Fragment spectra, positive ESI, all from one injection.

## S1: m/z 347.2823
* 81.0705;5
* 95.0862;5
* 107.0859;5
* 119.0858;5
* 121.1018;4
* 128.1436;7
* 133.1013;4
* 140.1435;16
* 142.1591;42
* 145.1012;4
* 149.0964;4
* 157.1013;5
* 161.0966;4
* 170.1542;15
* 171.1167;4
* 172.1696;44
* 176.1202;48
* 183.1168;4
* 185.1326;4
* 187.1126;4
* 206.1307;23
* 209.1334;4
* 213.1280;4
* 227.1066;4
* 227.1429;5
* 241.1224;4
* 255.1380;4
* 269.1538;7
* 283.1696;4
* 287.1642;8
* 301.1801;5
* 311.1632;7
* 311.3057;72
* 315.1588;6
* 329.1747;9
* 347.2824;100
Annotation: Neutral losses: HCl to 311.3057. Fragments with one fitting formula: 170.1542 C10H20NO+, 145.1012 C11H13+, 142.1591 C9H20N+, 140.1435 C9H18N+, 133.1013 C10H13+, 128.1436 C8H18N+, 121.1018 C9H13+, 119.0858 C9H11+, 107.0859 C8H11+, 95.0862 C7H11+, 81.0705 C6H9+. Retention time: 561 s.

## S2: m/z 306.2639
* 79.0549;6 C6H7+
* 81.0704;8 C6H9+
* 93.0704;9 C7H9+
* 95.0860;9 C7H11+
* 107.0858;8 C8H11+
* 109.0650;5 C7H9O+
* 109.1016;10 C8H13+
* 119.0863;6 C9H11+
* 121.1013;7 C9H13+
* 123.0806;5 C8H11O+
* 125.0963;8 C8H13O+
* 133.1015;10 C10H13+
* 136.1122;27
* 145.1224;100 C8H17O2+
* 151.0752;6
* 161.0967;6
* 171.1171;7
* 185.1324;8
* 187.1122;5
* 213.1278;6
* 221.1169;6
* 225.1637;7
* 229.1225;6
* 229.1592;8
* 231.1385;6
* 243.1389;8
* 243.1746;9
* 246.1562;6
* 271.1316;7
* 271.1691;21
* 288.1655;14
* 288.1969;7
* 289.1429;11
* 289.1803;26
* 289.2373;6 C16H33O4+ (NH3 lost)
* 292.1181;7
Annotation: Ion formula probably C16H36NO4+. (p = 0.89). Retention time: 561 s.

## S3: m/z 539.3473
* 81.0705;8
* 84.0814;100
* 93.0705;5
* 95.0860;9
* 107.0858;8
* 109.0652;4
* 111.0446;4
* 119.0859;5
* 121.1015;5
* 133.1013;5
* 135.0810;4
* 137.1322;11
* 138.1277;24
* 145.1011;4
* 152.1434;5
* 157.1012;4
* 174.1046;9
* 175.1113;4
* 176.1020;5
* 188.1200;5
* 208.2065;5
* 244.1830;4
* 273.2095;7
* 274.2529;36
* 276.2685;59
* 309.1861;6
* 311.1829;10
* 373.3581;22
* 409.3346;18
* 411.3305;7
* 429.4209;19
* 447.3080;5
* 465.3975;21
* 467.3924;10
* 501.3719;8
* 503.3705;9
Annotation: Fragments with one fitting formula: 138.1277 C9H16N+, 133.1013 C10H13+, 107.0858 C8H11+, 95.0860 C7H11+, 84.0814 C5H10N+, 81.0705 C6H9+. Formula candidates: C32H47N2O5+ (67% of fragment height). Retention time: 561 s.

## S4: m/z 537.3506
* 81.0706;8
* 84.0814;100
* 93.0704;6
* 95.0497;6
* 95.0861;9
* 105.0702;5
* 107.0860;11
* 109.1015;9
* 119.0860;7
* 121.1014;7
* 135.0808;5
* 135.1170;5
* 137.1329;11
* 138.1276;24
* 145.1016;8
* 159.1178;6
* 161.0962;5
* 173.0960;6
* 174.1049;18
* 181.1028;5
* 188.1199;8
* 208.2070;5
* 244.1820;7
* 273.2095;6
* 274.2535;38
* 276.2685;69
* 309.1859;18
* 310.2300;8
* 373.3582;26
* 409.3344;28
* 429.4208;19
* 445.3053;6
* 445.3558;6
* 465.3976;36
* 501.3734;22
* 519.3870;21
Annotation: Fragments with one fitting formula: 161.0962 C11H13O+, 159.1178 C12H15+, 145.1016 C11H13+, 137.1329 C10H17+, 135.1170 C10H15+, 135.0808 C9H11O+, 121.1014 C9H13+, 119.0860 C9H11+, 109.1015 C8H13+, 107.0860 C8H11+, 105.0702 C8H9+, 95.0861 C7H11+, 95.0497 C6H7O+, 93.0704 C7H9+, 84.0814 C5H10N+, 81.0706 C6H9+. Retention time: 562 s.

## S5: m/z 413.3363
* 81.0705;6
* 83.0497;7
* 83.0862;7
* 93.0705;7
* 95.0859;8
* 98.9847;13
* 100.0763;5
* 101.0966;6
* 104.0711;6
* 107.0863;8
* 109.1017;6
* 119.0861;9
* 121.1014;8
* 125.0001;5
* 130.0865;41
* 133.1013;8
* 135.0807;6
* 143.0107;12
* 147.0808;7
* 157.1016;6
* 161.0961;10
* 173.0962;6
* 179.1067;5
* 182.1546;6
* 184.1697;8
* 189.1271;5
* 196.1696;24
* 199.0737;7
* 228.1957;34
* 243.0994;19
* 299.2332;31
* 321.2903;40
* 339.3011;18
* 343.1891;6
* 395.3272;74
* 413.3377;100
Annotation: Neutral losses: H2O to 395.3272. Formula candidates: C23H45N2O4+ (75% of fragment height). The first would be C23H44N2O4 as [M+H]+. Under C23H45N2O4+: main product ions: 395.3272 C23H43N2O3+, 339.3011 C20H39N2O2+, 321.2903 C20H37N2O+, 299.2332 C16H31N2O3+, 228.1957 C13H26NO2+, 196.1696 C12H22NO+, 189.1271 C13H17O+, 184.1697 C11H22NO+, 182.1546 C11H20NO+, 179.1067 C11H15O2+, 173.0962 C12H13O+, 161.0961 C11H13O+, 157.1016 C12H13+, 147.0808 C10H11O+, 135.0807 C9H11O+, 133.1013 C10H13+, 130.0865 C6H12NO2+, 121.1014 C9H13+, 119.0861 C9H11+, 109.1017 C8H13+, 107.0863 C8H11+, 104.0711 C4H10NO2+, 101.0966 C6H13O+, 100.0763 C5H10NO+, 95.0859 C7H11+, 93.0705 C7H9+, 83.0862 C6H11+, 83.0497 C5H7O+, 81.0705 C6H9+. Retention time: 563 s.

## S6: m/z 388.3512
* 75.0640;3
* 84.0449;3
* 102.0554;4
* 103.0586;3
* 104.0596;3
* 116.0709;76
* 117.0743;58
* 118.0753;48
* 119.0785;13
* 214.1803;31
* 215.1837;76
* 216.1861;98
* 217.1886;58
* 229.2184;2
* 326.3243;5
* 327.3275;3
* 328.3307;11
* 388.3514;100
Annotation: Neutral losses: C2H4O2 to 328.3307. Fragments with one fitting formula: 116.0709 C5H10NO2+. Retention time: 563 s.

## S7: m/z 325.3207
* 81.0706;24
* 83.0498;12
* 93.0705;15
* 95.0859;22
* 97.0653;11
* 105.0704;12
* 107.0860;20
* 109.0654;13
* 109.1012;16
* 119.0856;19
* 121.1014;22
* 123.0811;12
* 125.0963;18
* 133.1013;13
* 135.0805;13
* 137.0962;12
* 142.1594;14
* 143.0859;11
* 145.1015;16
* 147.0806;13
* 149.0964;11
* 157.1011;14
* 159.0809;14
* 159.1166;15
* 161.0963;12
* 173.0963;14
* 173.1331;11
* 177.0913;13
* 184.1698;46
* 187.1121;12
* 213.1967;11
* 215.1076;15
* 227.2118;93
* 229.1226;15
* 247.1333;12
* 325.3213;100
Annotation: Fragments with one fitting formula: 142.1594 C9H20N+, 125.0963 C8H13O+, 123.0811 C8H11O+, 121.1014 C9H13+, 119.0856 C9H11+, 109.1012 C8H13+, 109.0654 C7H9O+, 107.0860 C8H11+, 105.0704 C8H9+, 97.0653 C6H9O+, 95.0859 C7H11+, 93.0705 C7H9+, 83.0498 C5H7O+, 81.0706 C6H9+. Formula candidates: C20H41N2O+ (87% of fragment height). Retention time: 565 s.

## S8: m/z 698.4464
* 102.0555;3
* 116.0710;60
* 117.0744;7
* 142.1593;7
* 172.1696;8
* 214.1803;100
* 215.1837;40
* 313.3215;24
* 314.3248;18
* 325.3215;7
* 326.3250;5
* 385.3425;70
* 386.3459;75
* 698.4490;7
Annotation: Ion formula probably C37H64NO11+. This scan alone may not settle the call. Retention time: 566 s.

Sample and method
Source given for the study: environmental samples
MS platform: Q Exactive
Preparation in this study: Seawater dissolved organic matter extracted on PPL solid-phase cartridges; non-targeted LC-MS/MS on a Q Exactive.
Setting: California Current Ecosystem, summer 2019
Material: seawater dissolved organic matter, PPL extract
Extract: PPL solid-phase extraction
Data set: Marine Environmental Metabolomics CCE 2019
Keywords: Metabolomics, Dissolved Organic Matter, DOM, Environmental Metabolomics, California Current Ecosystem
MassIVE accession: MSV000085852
